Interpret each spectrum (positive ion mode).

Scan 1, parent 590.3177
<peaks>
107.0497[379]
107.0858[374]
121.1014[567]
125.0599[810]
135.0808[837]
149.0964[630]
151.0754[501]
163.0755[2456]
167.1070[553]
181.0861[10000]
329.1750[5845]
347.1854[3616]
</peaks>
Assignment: Small ions: 149.0964 C10H13O+, 135.0808 C9H11O+, 125.0599 C7H9O2+, 121.1014 C9H13+. No confident formula. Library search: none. RT 4.6 min.

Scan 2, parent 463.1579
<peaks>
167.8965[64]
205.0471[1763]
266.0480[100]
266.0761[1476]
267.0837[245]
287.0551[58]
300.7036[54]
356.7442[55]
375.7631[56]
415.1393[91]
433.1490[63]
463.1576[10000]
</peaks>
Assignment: [M+Na]+ of C21H28O10; best candidate, uncertain: COc1cc(C(O)C(CO)Oc2c(OC)cc(C(O)C(O)CO)cc2OC)ccc1O. Confidence 0.60. RT 3.6 min.
Peak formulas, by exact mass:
  463.1576 = precursor
  415.1393 = C20H24NaO8+ (CH4O2 lost)
  267.0837 = C11H16NaO6+ (C10H12O4 lost)
  266.0761 = C11H15NaO6+•
  205.0471 = C9H10NaO4+
Chance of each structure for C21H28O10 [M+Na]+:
  COc1cc(C(O)C(CO)Oc2c(OC)cc(C(O)C(O)CO)cc2OC)ccc1O 0.60
  none of these 0.40

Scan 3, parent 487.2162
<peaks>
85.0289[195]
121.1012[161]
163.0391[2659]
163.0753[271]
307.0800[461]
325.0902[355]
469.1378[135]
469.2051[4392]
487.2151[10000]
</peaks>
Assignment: Precursor loses H2O to 469.2051. Candidate ion formulas, none certain: C22H32N4NaO7+ (score 0.26, explains 91%). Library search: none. RT 4.3 min.

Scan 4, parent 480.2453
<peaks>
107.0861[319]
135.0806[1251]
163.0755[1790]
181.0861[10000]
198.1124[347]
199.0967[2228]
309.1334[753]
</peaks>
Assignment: Tentatively Patrinoside, CC(C)CC(=O)OC1OC=C(COC2OC(CO)C(O)C(O)C2O)C2CC(O)C(CO)C12 or a related isomer (C21H34O11, [M+NH4]+). Confidence 0.51. RT 3.5 min.
Peak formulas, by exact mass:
  199.0967 = C10H15O4+
  181.0861 = C10H13O3+
  163.0755 = C10H11O2+
  135.0806 = C9H11O+
Chance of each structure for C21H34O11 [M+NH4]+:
  Patrinoside, CC(C)CC(=O)OC1OC=C(COC2OC(CO)C(O)C(O)C2O)C2CC(O)C(CO)C12 0.29
  Valerosidate, CC(C)CC(=O)OC1OC=C(COC2OC(CO)C(O)C(O)C2O)C2CC(O)C(C)(O)C12 0.09
  none of these 0.62

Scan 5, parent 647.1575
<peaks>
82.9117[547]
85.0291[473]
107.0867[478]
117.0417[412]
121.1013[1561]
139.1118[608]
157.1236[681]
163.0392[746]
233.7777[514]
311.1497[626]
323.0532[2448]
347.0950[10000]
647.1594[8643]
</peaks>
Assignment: Tentatively COc1cc(O)c2c(=O)c(OC3OC(CO)C(O)C(O)C3OC3OC(CO)C(O)C(O)C3O)c(-c3ccc(O)cc3)oc2c1 or a related isomer (C28H32O16, [M+Na]+). Confidence 0.52. RT 4.5 min.
Peak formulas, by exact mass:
  647.1594 = precursor
  347.0950 = C12H20NaO10+
  323.0532 = C16H12NaO6+
  311.1497 = C16H23O6+
  163.0392 = C9H7O3+
  157.1236 = C9H17O2+
  139.1118 = C9H15O+
  121.1013 = C9H13+
  107.0867 = C8H11+
  85.0291 = C4H5O2+
Chance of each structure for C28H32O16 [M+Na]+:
  Nervilifordin b, COc1cc(O)c2c(=O)c(OC3OC(CO)C(OC4OC(CO)C(O)C(O)C4O)C(O)C3O)c(-c3ccc(O)cc3)oc2c1 0.08
  COc1cc(O)c2c(=O)cc(-c3ccc(OC4OC(COC5OC(CO)C(O)C(O)C5O)C(O)C(O)C4O)c(O)c3)oc2c1 0.06
  COc1cc(O)c2c(=O)c(OC3OC(CO)C(O)C(O)C3OC3OC(CO)C(O)C(O)C3O)c(-c3ccc(O)cc3)oc2c1 0.04
  none of these 0.82

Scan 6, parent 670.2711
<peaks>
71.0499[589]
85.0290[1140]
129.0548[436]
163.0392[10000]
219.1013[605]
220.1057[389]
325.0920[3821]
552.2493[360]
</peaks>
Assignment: Best ion formula, uncertain: C31H44NO15+. Confidence 0.64. RT 4.4 min.
Peak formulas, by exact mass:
  325.0920 = C15H17O8+
  219.1013 = C13H15O3+
  163.0392 = C9H7O3+
  129.0548 = C6H9O3+
  85.0290 = C4H5O2+
  71.0499 = C4H7O+

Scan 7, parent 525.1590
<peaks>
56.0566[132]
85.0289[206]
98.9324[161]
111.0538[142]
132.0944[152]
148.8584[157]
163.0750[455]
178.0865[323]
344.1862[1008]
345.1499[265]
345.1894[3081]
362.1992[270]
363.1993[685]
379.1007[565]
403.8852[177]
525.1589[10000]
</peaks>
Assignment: The ion is C22H30NaO13+. This scan alone may not settle the call. RT 3.8 min.

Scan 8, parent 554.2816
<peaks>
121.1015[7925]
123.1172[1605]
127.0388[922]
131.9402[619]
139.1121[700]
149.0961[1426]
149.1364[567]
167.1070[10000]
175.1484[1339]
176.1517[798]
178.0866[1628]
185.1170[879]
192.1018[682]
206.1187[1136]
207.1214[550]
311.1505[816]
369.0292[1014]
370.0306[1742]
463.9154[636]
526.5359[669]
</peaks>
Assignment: Small ions: 139.1121 C9H15O+, 123.1172 C9H15+, 121.1015 C9H13+. No confident formula. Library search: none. RT 3.9 min.

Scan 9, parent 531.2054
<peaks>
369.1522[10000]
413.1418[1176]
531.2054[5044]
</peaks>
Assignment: Ion C22H36NaO13+, likely [M+Na]+ of C22H36O13; structure open. This scan alone may not settle the call. Confidence 0.89. RT 3.6 min.
Peak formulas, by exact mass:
  531.2054 = precursor
  413.1418 = C17H26NaO10+ (C5H10O3 lost)
  369.1522 = C16H26NaO8+ (C6H10O5 lost)
Chance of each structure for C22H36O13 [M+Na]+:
  6-O-Oleuropeoylsucrose, CC(C)(O)C1CC=C(C(=O)OCC2OC(OC3(CO)OC(CO)C(O)C3O)C(O)C(O)C2O)CC1 0.11
  none of these 0.89

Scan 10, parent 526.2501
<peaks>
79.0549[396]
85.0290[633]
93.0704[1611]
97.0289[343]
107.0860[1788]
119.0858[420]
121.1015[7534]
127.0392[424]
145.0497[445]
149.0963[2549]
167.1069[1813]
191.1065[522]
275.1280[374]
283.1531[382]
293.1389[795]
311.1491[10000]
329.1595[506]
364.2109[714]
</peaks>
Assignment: Ion C22H40NO13+, likely [M+NH4]+ of C22H36O13; structure open. Confidence 0.97. RT 4.0 min.
Peak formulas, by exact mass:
  364.2109 = C20H30NO5+ (C2H10O8 lost)
  329.1595 = C16H25O7+ (C6H15NO6 lost)
  191.1065 = C12H15O2+
  167.1069 = C10H15O2+
  149.0963 = C10H13O+
  145.0497 = C6H9O4+
  127.0392 = C6H7O3+
  121.1015 = C9H13+
  119.0858 = C9H11+
  107.0860 = C8H11+
  93.0704 = C7H9+
  85.0290 = C4H5O2+

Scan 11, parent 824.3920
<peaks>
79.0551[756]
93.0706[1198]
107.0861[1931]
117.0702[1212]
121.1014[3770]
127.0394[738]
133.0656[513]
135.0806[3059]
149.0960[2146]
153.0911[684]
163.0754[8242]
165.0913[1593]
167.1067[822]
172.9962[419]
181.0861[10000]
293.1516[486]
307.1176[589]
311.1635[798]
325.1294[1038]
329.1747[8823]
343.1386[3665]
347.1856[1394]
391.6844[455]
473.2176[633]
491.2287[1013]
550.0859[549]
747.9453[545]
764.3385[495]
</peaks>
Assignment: Small ions: 135.0806 C9H11O+, 127.0394 C6H7O3+, 121.1014 C9H13+, 117.0702 C9H9+, 107.0861 C8H11+, 93.0706 C7H9+, 79.0551 C6H7+. No confident formula. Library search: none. RT 4.5 min.

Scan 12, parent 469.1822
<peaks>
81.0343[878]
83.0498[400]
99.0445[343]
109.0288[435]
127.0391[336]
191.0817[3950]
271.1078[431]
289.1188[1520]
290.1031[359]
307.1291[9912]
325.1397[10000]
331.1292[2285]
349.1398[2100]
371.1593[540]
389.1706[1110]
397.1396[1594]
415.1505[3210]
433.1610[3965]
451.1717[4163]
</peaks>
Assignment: Best ion formula, uncertain: C21H29N2O10+. Confidence 0.85. RT 4.4 min.
Peak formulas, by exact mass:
  451.1717 = C21H27N2O9+ (H2O lost)
  433.1610 = C21H25N2O8+ (2 H2O lost)
  415.1505 = C21H23N2O7+ (3 H2O lost)
  397.1396 = C21H21N2O6+ (H8O4 lost)
  389.1706 = C20H25N2O6+ (CH4O4 lost)
  371.1593 = C20H23N2O5+ (CH6O5 lost)
  349.1398 = C17H21N2O6+ (C4H8O4 lost)
  331.1292 = C17H19N2O5+ (C4H10O5 lost)
  325.1397 = C15H21N2O6+ (C6H8O4 lost)
  307.1291 = C15H19N2O5+ (C6H10O5 lost)
  289.1188 = C15H17N2O4+ (C6H12O6 lost)
  271.1078 = C15H15N2O3+ (C6H14O7 lost)
  191.0817 = C10H11N2O2+
  109.0288 = C6H5O2+
  81.0343 = C5H5O+

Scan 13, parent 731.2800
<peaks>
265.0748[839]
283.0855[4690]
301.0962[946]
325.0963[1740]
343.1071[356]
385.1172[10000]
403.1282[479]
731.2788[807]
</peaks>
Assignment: Candidate ion formulas, none certain: C30H53O16P2+ (score 0.20, explains 100%); C35H49NaO13P+ (score 0.20, explains 100%). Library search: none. RT 4.5 min.

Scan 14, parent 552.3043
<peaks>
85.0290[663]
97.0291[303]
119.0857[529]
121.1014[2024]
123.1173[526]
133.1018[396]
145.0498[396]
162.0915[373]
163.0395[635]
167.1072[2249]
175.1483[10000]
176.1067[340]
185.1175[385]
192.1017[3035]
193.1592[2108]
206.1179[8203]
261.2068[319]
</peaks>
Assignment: The ion is C25H46NO12+. Likely class: Prenol lipids. This scan alone may not settle the call. Confidence 0.97. RT 3.9 min.
Peak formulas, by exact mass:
  206.1179 = C12H16NO2+
  193.1592 = C13H21O+
  192.1017 = C11H14NO2+
  175.1483 = C13H19+
  167.1072 = C10H15O2+
  163.0395 = C9H7O3+
  123.1173 = C9H15+
  121.1014 = C9H13+
  119.0857 = C9H11+
  85.0290 = C4H5O2+

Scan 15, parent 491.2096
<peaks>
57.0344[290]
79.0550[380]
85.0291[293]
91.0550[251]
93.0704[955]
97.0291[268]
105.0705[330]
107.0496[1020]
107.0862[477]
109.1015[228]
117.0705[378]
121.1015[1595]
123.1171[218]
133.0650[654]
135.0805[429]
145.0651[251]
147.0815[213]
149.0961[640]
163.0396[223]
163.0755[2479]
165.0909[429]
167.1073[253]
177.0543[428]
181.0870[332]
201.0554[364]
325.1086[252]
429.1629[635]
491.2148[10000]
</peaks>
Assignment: Best ion formula, uncertain: C22H35O12+. This scan alone may not settle the call. Confidence 0.62. RT 4.4 min.
Peak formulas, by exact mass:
  491.2148 = precursor
  201.0554 = C12H9O3+
  181.0870 = C10H13O3+
  177.0543 = C10H9O3+
  167.1073 = C10H15O2+
  165.0909 = C10H13O2+
  163.0755 = C10H11O2+
  163.0396 = C9H7O3+
  149.0961 = C10H13O+
  147.0815 = C10H11O+
  145.0651 = C10H9O+
  135.0805 = C9H11O+
  133.0650 = C9H9O+
  123.1171 = C9H15+
  121.1015 = C9H13+
  117.0705 = C9H9+
  109.1015 = C8H13+
  107.0862 = C8H11+
  107.0496 = C7H7O+
  105.0705 = C8H9+
  97.0291 = C5H5O2+
  93.0704 = C7H9+
  91.0550 = C7H7+
  85.0291 = C4H5O2+
  79.0550 = C6H7+
  57.0344 = C3H5O+

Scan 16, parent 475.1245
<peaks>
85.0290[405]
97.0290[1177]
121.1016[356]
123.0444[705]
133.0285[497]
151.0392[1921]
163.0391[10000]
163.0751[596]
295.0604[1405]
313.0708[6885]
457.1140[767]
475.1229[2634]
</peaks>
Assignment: Best ion formula, uncertain: C23H23O11+. Confidence 0.78. RT 4.4 min.
Peak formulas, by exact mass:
  475.1229 = precursor
  457.1140 = C23H21O10+ (H2O lost)
  313.0708 = C17H13O6+ (C6H10O5 lost)
  295.0604 = C17H11O5+ (C6H12O6 lost)
  163.0751 = C10H11O2+
  163.0391 = C9H7O3+
  151.0392 = C8H7O3+
  133.0285 = C8H5O2+
  123.0444 = C7H7O2+
  97.0290 = C5H5O2+
  85.0290 = C4H5O2+

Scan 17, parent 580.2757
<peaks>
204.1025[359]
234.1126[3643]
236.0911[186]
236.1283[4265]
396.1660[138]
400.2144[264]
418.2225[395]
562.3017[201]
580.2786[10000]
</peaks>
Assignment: Candidate ion formulas, none certain: C29H42NO11+ (score 0.68, explains 83%). Under C29H42NO11+: fragments: 418.2225 C23H32NO6+, 400.2144 C23H30NO5+, 236.1283 C13H18NO3+, 236.0911 C12H14NO4+, 234.1126 C13H16NO3+, 204.1025 C12H14NO2+. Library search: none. RT 4.1 min.

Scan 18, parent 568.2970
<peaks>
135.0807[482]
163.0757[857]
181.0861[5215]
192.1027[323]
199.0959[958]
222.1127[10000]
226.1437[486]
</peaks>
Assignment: Best ion formula, uncertain: C25H46NO13+. This scan alone may not settle the call. Confidence 0.85. RT 3.8 min.
Peak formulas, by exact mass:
  226.1437 = C12H20NO3+
  222.1127 = C12H16NO3+
  199.0959 = C10H15O4+
  181.0861 = C10H13O3+
  163.0757 = C10H11O2+
  135.0807 = C9H11O+

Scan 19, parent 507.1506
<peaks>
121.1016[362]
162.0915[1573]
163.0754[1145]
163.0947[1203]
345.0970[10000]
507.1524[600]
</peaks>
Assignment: Best ion formula, uncertain: C24H27O12+. Confidence 0.64. RT 4.3 min.
Peak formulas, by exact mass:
  507.1524 = precursor
  345.0970 = C18H17O7+ (C6H10O5 lost)
  163.0754 = C10H11O2+
Chance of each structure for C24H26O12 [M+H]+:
  COc1cc2oc(-c3ccc(OC4OC(CO)C(O)C(O)C4O)cc3)c(OC)c(=O)c2c(O)c1OC 0.12
  Lethedoside c, COc1cc(OC2OC(CO)C(O)C(O)C2O)c2c(=O)cc(-c3cc(O)c(OC)c(OC)c3)oc2c1 0.06
  COc1cc(O)c2c(=O)cc(-c3cc(OC)c(OC4OC(CO)C(O)C(O)C4O)c(OC)c3)oc2c1 0.04
  none of these 0.78

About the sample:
Sample origin: Penstemon hirsutus
MS platform: Orbitrap Fusion
This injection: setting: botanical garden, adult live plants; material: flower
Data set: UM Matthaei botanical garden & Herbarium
